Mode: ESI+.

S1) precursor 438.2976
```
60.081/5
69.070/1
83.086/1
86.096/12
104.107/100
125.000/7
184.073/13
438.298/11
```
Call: Tentatively the lipid LPC O-13:1 (C21H44NO6P, [M+H]+). Confidence 0.54. Eluted at 5.2 min.
Assigned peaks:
  m/z 60.081 C3H10N+
  m/z 86.096 C5H12N+
  m/z 104.107 C5H14NO+
  m/z 125.000 C2H6O4P+
  m/z 184.073 C5H15NO4P+
  m/z 438.298 C21H45NO6P+ precursor

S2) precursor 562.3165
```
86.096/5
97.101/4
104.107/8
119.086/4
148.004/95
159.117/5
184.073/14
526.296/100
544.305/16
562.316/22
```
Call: Best ion formula, uncertain: C29H49NNaO6S+. Confidence 0.55. Eluted at 5.2 min.
Possible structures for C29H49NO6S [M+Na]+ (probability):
  CC(=O)OC1CC2CC(C)CCC2(C)C2CCC3(C)C(C(C)CCC(=O)NCCS(=O)(=O)O)CCC3C12: 0.15
  CCC1C(=O)C2C3CCC(C(C)CC(C)C(=O)NCCS(=O)(=O)O)C3(C)CCC2C2(C)CCC(O)CC12: 0.04
  none of these: 0.81
Assigned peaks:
  m/z 86.096 C5H12N+
  m/z 97.101 C7H13+
  m/z 104.107 C5H14NO+
  m/z 119.086 C9H11+
  m/z 159.117 C12H15+
  m/z 184.073 C10H11NNaO+
  m/z 544.305 C29H47NNaO5S+
  m/z 562.316 C29H49NNaO6S+ precursor

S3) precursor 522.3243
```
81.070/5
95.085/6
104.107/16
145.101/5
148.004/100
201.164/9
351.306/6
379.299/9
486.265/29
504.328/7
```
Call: Ion formula C29H48NO5S+; adduct and structure open. Class: Steroids and steroid derivatives. A better scan would help confirm this. Confidence 0.90. Eluted at 5.2 min.
Assigned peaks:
  m/z 81.070 C6H9+
  m/z 95.085 C7H11+
  m/z 104.107 C5H14NO+
  m/z 145.101 C11H13+
  m/z 201.164 C15H21+
  m/z 351.306 C26H39+
  m/z 379.299 C27H39O+

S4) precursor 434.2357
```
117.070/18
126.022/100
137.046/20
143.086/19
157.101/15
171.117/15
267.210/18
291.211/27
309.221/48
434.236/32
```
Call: Tentatively the lipid FA 22:6;O amide of taurine (C24H37NO5S, [M+H-H2O]+). Confidence 0.77. Eluted at 5.2 min.
Assigned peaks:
  m/z 117.070 C9H9+
  m/z 126.022 C2H8NO3S+
  m/z 143.086 C11H11+
  m/z 157.101 C12H13+
  m/z 171.117 C13H15+
  m/z 267.210 C20H27+
  m/z 291.211 C22H27+
  m/z 309.221 C22H29O+
  m/z 434.236 C24H36NO4S+ precursor

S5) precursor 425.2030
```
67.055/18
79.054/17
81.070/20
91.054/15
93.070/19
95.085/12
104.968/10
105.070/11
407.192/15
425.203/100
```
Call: Candidate ion formulas, none certain: C19H29N4O7+ (90% of fragment height). Losses from the precursor: H2O to 407.192. Low-mass fragments fit 105.070 C8H9+, 95.085 C7H11+, 93.070 C7H9+, 91.054 C7H7+, 81.070 C6H9+, 79.054 C6H7+, 67.055 C5H7+. Eluted at 5.2 min.

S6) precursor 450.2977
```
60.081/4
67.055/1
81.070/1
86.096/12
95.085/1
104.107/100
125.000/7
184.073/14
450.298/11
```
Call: Tentatively the lipid LPC O-14:2 (C22H44NO6P, [M+H]+). Confidence 0.80. Eluted at 5.2 min.
Assigned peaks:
  m/z 60.081 C3H10N+
  m/z 86.096 C5H12N+
  m/z 104.107 C5H14NO+
  m/z 125.000 C2H6O4P+
  m/z 184.073 C5H15NO4P+
  m/z 450.298 C22H45NO6P+ precursor

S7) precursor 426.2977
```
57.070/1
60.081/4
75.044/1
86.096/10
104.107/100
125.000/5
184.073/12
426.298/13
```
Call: Tentatively the lipid LPC O-12:0 (C20H44NO6P, [M+H]+). Confidence 0.64. Eluted at 5.2 min.
Assigned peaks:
  m/z 60.081 C3H10N+
  m/z 86.096 C5H12N+
  m/z 104.107 C5H14NO+
  m/z 125.000 C2H6O4P+
  m/z 184.073 C5H15NO4P+
  m/z 426.298 C20H45NO6P+ precursor

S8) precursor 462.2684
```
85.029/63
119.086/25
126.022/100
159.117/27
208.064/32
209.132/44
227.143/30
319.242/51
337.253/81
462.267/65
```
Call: C26H40NO4S+; most likely C26H43NO6S as [M+H-2H2O]+. No structure assigned. Confidence 0.82. Eluted at 5.2 min.
Assigned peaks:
  m/z 85.029 C4H5O2+
  m/z 119.086 C9H11+
  m/z 126.022 C2H8NO3S+
  m/z 159.117 C12H15+
  m/z 208.064 C7H14NO4S+
  m/z 209.132 C16H17+
  m/z 227.143 C16H19O+
  m/z 319.242 C24H31+
  m/z 337.253 C24H33O+
  m/z 462.267 C26H40NO4S+ precursor

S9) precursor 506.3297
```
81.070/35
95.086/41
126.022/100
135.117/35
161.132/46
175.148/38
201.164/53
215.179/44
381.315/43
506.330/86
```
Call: Tentatively 3alpha,7alpha-dihydroxy-5beta-cholestan-26-oyl taurine, CC(CCCC(C)C1CCC2C3C(O)CC4CC(O)CCC4(C)C3CCC12C)C(=O)NCCS(=O)(=O)O or a related isomer (C29H51NO6S, [M+H-2H2O]+). Class: Steroids and steroid derivatives. Confidence 0.51. Eluted at 5.2 min.
Possible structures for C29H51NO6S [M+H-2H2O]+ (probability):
  3alpha,7alpha-dihydroxy-5beta-cholestan-26-oyl taurine, CC(CCCC(C)C1CCC2C3C(O)CC4CC(O)CCC4(C)C3CCC12C)C(=O)NCCS(=O)(=O)O: 0.39
  none of these: 0.61
Assigned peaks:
  m/z 81.070 C6H9+
  m/z 95.086 C7H11+
  m/z 126.022 C2H8NO3S+
  m/z 135.117 C10H15+
  m/z 161.132 C12H17+
  m/z 175.148 C13H19+
  m/z 201.164 C15H21+
  m/z 215.179 C16H23+
  m/z 381.315 C27H41O+
  m/z 506.330 C29H48NO4S+ precursor

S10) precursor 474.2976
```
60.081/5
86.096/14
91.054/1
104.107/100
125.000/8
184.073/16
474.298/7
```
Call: Best ion formula, uncertain: C24H45NO6P+. Class: Glycerophospholipids. Confidence 0.74. Eluted at 5.3 min.
Assigned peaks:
  m/z 60.081 C3H10N+
  m/z 86.096 C5H12N+
  m/z 104.107 C5H14NO+
  m/z 125.000 C2H6O4P+
  m/z 184.073 C5H15NO4P+
  m/z 474.298 C24H45NO6P+ precursor

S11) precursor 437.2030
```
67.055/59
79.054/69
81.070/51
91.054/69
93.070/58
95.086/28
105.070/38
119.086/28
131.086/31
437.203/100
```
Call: Candidate ion formulas, none certain: C19H33O11+ (100% of fragment height); C20H29N4O7+ (100% of fragment height); C31H30Cl+ (100% of fragment height). The first would be C19H32O11 as [M+H]+. Assuming C19H33O11+: main product ions: 131.086 C10H11+, 119.086 C9H11+, 105.070 C8H9+, 95.086 C7H11+, 93.070 C7H9+, 91.054 C7H7+, 81.070 C6H9+, 79.054 C6H7+, 67.055 C5H7+. Eluted at 5.3 min.

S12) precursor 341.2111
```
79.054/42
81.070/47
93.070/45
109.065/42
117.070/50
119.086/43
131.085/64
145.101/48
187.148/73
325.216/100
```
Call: Ion formula C22H29O3+; adduct and structure open. Confidence 1.00. Eluted at 5.3 min.
Assigned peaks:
  m/z 79.054 C6H7+
  m/z 81.070 C6H9+
  m/z 93.070 C7H9+
  m/z 109.065 C7H9O+
  m/z 117.070 C9H9+
  m/z 119.086 C9H11+
  m/z 131.085 C10H11+
  m/z 145.101 C11H13+
  m/z 187.148 C14H19+

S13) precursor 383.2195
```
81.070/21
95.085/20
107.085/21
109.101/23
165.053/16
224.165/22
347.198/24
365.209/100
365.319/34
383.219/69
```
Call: Tentatively Iloprost, CC#CCC(C)C(O)C=CC1C(O)CC2CC(=CCCCC(=O)O)CC21 (C22H32O4, [M+Na]+). Confidence 0.56. Eluted at 5.3 min.
Possible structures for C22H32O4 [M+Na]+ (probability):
  Iloprost, CC#CCC(C)C(O)C=CC1C(O)CC2CC(=CCCCC(=O)O)CC21: 0.56
  none of these: 0.44
Assigned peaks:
  m/z 81.070 C6H9+
  m/z 95.085 C7H11+
  m/z 107.085 C8H11+
  m/z 109.101 C8H13+
  m/z 165.053 C7H10NaO3+
  m/z 365.209 C22H30NaO3+
  m/z 383.219 C22H32NaO4+ precursor

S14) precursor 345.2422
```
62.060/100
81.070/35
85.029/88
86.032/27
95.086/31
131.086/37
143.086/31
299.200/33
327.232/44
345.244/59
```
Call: Ion formula C22H33O3+; adduct and structure open. Confidence 0.97. Eluted at 5.3 min.
Assigned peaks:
  m/z 81.070 C6H9+
  m/z 85.029 C4H5O2+
  m/z 95.086 C7H11+
  m/z 131.086 C10H11+
  m/z 143.086 C11H11+
  m/z 299.200 C20H27O2+
  m/z 327.232 C22H31O2+
  m/z 345.244 C22H33O3+ precursor

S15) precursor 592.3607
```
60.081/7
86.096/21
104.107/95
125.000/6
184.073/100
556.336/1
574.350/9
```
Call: Best ion formula, uncertain: C29H55NO9P+. Confidence 0.60. Eluted at 5.3 min.
Assigned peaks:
  m/z 60.081 C3H10N+
  m/z 86.096 C5H12N+
  m/z 104.107 C5H14NO+
  m/z 125.000 C2H6O4P+
  m/z 184.073 C5H15NO4P+
  m/z 574.350 C29H53NO8P+

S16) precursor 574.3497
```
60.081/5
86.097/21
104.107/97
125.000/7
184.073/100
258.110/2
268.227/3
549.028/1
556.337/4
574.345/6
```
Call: Best ion formula, uncertain: C29H53NO8P+. Eluted at 5.3 min.
Assigned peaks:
  m/z 60.081 C3H10N+
  m/z 86.097 C5H12N+
  m/z 104.107 C5H14NO+
  m/z 125.000 C2H6O4P+
  m/z 184.073 C5H15NO4P+
  m/z 574.345 C29H53NO8P+ precursor

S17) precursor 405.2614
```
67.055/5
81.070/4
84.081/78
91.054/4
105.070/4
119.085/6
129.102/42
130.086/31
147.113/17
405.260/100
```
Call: Candidate ion formulas, none certain: C20H33N6O3+ (100% of fragment height). The first would be C20H32N6O3 as [M+H]+. Assuming C20H33N6O3+: peaks explained: 147.113 C6H15N2O2+, 130.086 C6H12NO2+, 129.102 C6H13N2O+, 119.085 C9H11+, 105.070 C8H9+, 91.054 C7H7+, 84.081 C5H10N+, 81.070 C6H9+, 67.055 C5H7+. Eluted at 5.3 min.

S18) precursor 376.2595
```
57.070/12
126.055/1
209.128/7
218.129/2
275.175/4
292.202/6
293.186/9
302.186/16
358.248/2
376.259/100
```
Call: Likely CC(C)(C)C(=O)Nc1cc(NC(=O)C(C)(C)C)cc(NC(=O)C(C)(C)C)c1 (C21H33N3O3, [M+H]+). Class: Benzene and substituted derivatives. Confidence 0.75. Eluted at 5.4 min.
Possible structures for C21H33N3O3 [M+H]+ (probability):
  CC(C)(C)C(=O)Nc1cc(NC(=O)C(C)(C)C)cc(NC(=O)C(C)(C)C)c1: 0.75
  none of these: 0.25
Assigned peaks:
  m/z 57.070 C4H9+ from *C(C)(C)C
  m/z 126.055 C6H8NO2+
  m/z 209.128 C11H17N2O2+
  m/z 218.129 C12H16N3O+
  m/z 275.175 C16H23N2O2+ from *c1cc(NC(=O)C(C)(C)C)cc(NC(=O)C(C)(C)C)c1
  m/z 292.202 C16H26N3O2+ from *Nc1cc(NC(=O)C(C)(C)C)cc(NC(=O)C(C)(C)C)c1
  m/z 293.186 C16H25N2O3+
  m/z 302.186 C17H24N3O2+
  m/z 358.248 C21H32N3O2+
  m/z 376.259 C21H34N3O3+ precursor

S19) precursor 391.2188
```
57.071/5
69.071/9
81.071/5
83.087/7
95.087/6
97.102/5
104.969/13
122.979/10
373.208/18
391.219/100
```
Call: Losses from the precursor: H2O to 373.208. Eluted at 5.4 min.

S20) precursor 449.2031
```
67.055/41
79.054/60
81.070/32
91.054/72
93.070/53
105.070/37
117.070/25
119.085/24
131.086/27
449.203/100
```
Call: Candidate ion formulas, none certain: C21H29N4O7+ (100% of fragment height); C20H33O11+ (100% of fragment height). Low-mass fragments fit 131.086 C10H11+, 119.085 C9H11+, 117.070 C9H9+, 105.070 C8H9+, 93.070 C7H9+, 91.054 C7H7+, 81.070 C6H9+, 79.054 C6H7+, 67.055 C5H7+. Eluted at 5.4 min.

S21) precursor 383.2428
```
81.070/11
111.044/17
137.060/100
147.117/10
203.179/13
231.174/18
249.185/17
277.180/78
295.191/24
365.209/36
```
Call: C21H35O6+; most likely C21H34O6 as [M+H]+. No structure assigned. Confidence 0.80. Eluted at 5.4 min.
Assigned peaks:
  m/z 81.070 C6H9+
  m/z 111.044 C6H7O2+
  m/z 137.060 C8H9O2+
  m/z 147.117 C11H15+
  m/z 203.179 C15H23+
  m/z 231.174 C16H23O+
  m/z 249.185 C16H25O2+
  m/z 277.180 C17H25O3+
  m/z 295.191 C17H27O4+

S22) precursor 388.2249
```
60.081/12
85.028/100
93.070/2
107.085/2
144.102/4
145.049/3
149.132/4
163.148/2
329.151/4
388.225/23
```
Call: Candidate ion formulas, none certain: C19H35NO5P+ (100% of fragment height). Low-mass fragments fit 85.028 C4H5O2+, 60.081 C3H10N+. Eluted at 5.4 min.

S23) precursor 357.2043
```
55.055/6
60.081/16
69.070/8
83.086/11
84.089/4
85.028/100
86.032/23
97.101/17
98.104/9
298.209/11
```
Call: Best ion formula, uncertain: C20H30NaO4+. A better scan would help confirm this. Confidence 0.80. Eluted at 5.4 min.
Assigned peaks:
  m/z 55.055 C4H7+
  m/z 69.070 C5H9+
  m/z 83.086 C6H11+
  m/z 85.028 C4H5O2+
  m/z 97.101 C7H13+

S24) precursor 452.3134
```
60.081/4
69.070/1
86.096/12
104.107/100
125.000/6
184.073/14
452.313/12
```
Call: C22H47NO6P+; most likely C22H46NO6P as [M+H]+. No structure assigned. Class: Glycerophospholipids. Confidence 0.95. Eluted at 5.4 min.
Assigned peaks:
  m/z 60.081 C3H10N+
  m/z 86.096 C5H12N+
  m/z 104.107 C5H14NO+
  m/z 125.000 C2H6O4P+
  m/z 184.073 C5H15NO4P+
  m/z 452.313 C22H47NO6P+ precursor

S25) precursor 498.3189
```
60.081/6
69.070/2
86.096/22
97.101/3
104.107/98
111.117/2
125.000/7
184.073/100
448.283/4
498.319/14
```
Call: Tentatively the lipid LPC 15:0;O (C23H48NO8P, [M+H]+). Confidence 0.88. Eluted at 5.4 min.
Assigned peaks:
  m/z 60.081 C3H10N+
  m/z 86.096 C5H12N+
  m/z 104.107 C5H14NO+
  m/z 125.000 C2H6O4P+
  m/z 184.073 C5H15NO4P+
  m/z 448.283 C22H43NO6P+
  m/z 498.319 C23H49NO8P+ precursor

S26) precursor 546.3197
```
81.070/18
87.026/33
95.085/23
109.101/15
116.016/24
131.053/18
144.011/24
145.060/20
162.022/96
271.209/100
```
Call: Ion formula C27H49NO8P+; adduct and structure open. A better scan would help confirm this. Eluted at 5.5 min.

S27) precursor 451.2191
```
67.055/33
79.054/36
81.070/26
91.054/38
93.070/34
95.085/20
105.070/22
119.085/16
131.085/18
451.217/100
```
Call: Candidate ion formulas, none certain: C21H31N4O7+ (95% of fragment height). Low-mass fragments fit 131.085 C10H11+, 119.085 C9H11+, 105.070 C8H9+, 95.085 C7H11+, 93.070 C7H9+, 91.054 C7H7+, 81.070 C6H9+, 79.054 C6H7+, 67.055 C5H7+. Eluted at 5.5 min.

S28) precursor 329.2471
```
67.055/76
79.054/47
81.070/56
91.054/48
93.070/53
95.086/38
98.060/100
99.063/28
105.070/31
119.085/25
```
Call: Ion formula C22H33O2+; adduct and structure open. Confidence 1.00. Eluted at 5.5 min.
Assigned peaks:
  m/z 67.055 C5H7+
  m/z 79.054 C6H7+
  m/z 81.070 C6H9+
  m/z 91.054 C7H7+
  m/z 93.070 C7H9+
  m/z 95.086 C7H11+
  m/z 105.070 C8H9+
  m/z 119.085 C9H11+

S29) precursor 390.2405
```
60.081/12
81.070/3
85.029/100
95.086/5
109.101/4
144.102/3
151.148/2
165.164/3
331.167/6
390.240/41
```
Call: Best ion formula, uncertain: C21H37KNO3+. This ion alone may not settle the call. Confidence 0.51. Eluted at 5.5 min.
Assigned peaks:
  m/z 60.081 C3H10N+
  m/z 85.029 C4H5O2+
  m/z 95.086 C7H11+
  m/z 331.167 C18H28KO3+
  m/z 390.240 C21H37KNO3+ precursor

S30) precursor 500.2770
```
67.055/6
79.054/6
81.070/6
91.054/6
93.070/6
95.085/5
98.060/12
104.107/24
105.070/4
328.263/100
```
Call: Tentatively CCC=CCC=CCC=CCC=CCC=CCCCC(=O)NCCOP(=O)(O)OCC(O)CO or a related isomer (C25H42NO7P, [M+H]+). Confidence 0.67. Eluted at 5.5 min.
Possible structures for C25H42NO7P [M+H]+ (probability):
  CCC=CCC=CCC=CCC=CCC=CCCCC(=O)NCCOP(=O)(O)OCC(O)CO: 0.67
  none of these: 0.33
Assigned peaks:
  m/z 67.055 C5H7+
  m/z 79.054 C6H7+
  m/z 81.070 C6H9+
  m/z 91.054 C7H7+
  m/z 93.070 C7H9+
  m/z 95.085 C7H11+
  m/z 98.060 C5H8NO+
  m/z 104.107 C5H14NO+
  m/z 105.070 C8H9+
  m/z 328.263 C22H34NO+

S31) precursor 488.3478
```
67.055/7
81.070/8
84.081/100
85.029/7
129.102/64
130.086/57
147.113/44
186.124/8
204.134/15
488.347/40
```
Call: Candidate ion formulas, none certain: C28H46N3O4+ (97% of fragment height). Low-mass fragments fit 147.113 C6H15N2O2+, 130.086 C6H12NO2+, 129.102 C6H13N2O+, 85.029 C4H5O2+, 84.081 C5H10N+, 81.070 C6H9+, 67.055 C5H7+. Eluted at 5.6 min.

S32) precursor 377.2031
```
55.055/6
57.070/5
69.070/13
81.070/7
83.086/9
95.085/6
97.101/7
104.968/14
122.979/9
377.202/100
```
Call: Low-mass fragments fit 97.101 C7H13+, 95.085 C7H11+, 83.086 C6H11+, 81.070 C6H9+, 69.070 C5H9+, 57.070 C4H9+, 55.055 C4H7+. Eluted at 5.6 min.

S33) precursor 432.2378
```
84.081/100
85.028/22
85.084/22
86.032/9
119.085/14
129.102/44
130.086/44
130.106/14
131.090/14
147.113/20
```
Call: Ion formula C24H34NO6+; adduct and structure open. A better scan would help confirm this. Confidence 0.91. Eluted at 5.6 min.
Assigned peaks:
  m/z 84.081 C5H10N+
  m/z 85.028 C4H5O2+
  m/z 119.085 C9H11+
  m/z 130.086 C6H12NO2+

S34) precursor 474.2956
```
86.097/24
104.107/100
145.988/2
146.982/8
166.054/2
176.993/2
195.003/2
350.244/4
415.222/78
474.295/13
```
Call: Tentatively the lipid LPC O-14:1 (C22H46NO6P, [M+Na]+). Confidence 0.64. Eluted at 5.7 min.
Assigned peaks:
  m/z 86.097 C5H12N+
  m/z 104.107 C5H14NO+
  m/z 146.982 C2H5NaO4P+
  m/z 350.244 C17H37NO4P+
  m/z 415.222 C19H37NaO6P+
  m/z 474.295 C22H46NNaO6P+ precursor

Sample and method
Source given for the study: environmental samples
Acquired on: Q Exactive
Method: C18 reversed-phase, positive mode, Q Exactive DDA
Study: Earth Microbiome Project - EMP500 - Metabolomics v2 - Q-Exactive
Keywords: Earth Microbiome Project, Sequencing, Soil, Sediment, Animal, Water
